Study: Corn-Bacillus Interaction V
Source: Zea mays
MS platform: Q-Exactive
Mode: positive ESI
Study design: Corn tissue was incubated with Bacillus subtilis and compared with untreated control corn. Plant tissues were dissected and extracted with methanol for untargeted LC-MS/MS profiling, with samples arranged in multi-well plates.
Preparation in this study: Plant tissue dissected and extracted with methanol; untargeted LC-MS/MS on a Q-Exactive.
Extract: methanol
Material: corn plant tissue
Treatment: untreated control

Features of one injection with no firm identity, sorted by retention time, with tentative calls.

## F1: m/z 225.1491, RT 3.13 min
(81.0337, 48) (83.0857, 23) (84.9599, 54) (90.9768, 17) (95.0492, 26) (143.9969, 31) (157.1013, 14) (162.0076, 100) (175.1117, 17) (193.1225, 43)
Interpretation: Likely formula C13H20O3 ([M+H]+, ion C13H21O3+). Estimated probability 0.81.
Ranked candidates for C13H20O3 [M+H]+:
methyl 8-(furan-2-yl)octanoate, COC(=O)CCCCCCCc1ccco1: 21%
something else: 79%
Peak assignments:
193.1225 = C12H17O2+ (CH4O lost)
175.1117 = C12H15O+ (CH6O2 lost)
157.1013 = C12H13+ (CH8O3 lost)
95.0492 = C6H7O+ (C7H14O2 lost)
83.0857 = C6H11+ (C7H10O3 lost)
81.0337 = C5H5O+ (C8H16O2 lost)

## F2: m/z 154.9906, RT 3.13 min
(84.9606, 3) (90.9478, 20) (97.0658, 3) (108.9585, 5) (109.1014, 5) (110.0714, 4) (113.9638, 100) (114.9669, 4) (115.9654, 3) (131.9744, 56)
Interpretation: Likely iron adduct ion: FeC4H7N2O+. Estimated probability 0.92.

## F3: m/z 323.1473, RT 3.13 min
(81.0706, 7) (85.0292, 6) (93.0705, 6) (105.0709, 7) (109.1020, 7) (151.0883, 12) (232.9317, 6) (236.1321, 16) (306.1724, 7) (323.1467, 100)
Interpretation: Small ions: 109.1020 C8H13+, 105.0709 C8H9+, 93.0705 C7H9+, 85.0292 C4H5O2+, 81.0706 C6H9+.

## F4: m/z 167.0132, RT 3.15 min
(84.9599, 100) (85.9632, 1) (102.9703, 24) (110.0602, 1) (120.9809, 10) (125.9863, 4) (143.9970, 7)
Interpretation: Likely inorganic or metal-containing ion. Estimated probability 0.80.

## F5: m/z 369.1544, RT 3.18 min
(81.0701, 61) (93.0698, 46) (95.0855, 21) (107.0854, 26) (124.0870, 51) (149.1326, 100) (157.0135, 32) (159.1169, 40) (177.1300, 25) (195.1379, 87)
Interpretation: Ion formula probably C16H26NaO8+. This spectrum alone may not be enough to confirm it. Estimated probability 0.55.
Peak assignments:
195.1379 = C12H19O2+ (C4H7NaO6 lost)
159.1169 = C12H15+
157.0135 = C6H5O5+
149.1326 = C11H17+
107.0854 = C8H11+
95.0855 = C7H11+
93.0698 = C7H9+
81.0701 = C6H9+

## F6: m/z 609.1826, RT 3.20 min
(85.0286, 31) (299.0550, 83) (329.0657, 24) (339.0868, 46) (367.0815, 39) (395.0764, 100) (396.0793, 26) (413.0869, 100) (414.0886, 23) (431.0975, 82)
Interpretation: Likely formula C28H32O15 ([M+H]+, ion C28H33O15+). Estimated probability 0.99.
Peak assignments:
431.0975 = C21H19O10+ (C7H14O5 lost)
413.0869 = C21H17O9+ (C7H16O6 lost)
367.0815 = C20H15O7+
339.0868 = C19H15O6+
329.0657 = C17H13O7+
299.0550 = C16H11O6+
85.0286 = C4H5O2+

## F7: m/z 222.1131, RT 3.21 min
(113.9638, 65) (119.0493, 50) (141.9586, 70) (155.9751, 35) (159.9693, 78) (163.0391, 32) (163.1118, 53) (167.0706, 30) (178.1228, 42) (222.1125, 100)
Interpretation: Composition C12H16NO3+; not identified further. This scan alone may not settle the call.

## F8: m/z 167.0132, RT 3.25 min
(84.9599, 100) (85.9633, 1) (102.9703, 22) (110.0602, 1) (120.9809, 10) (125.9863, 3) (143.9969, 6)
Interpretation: Likely inorganic or metal-containing ion. Estimated probability 0.80.
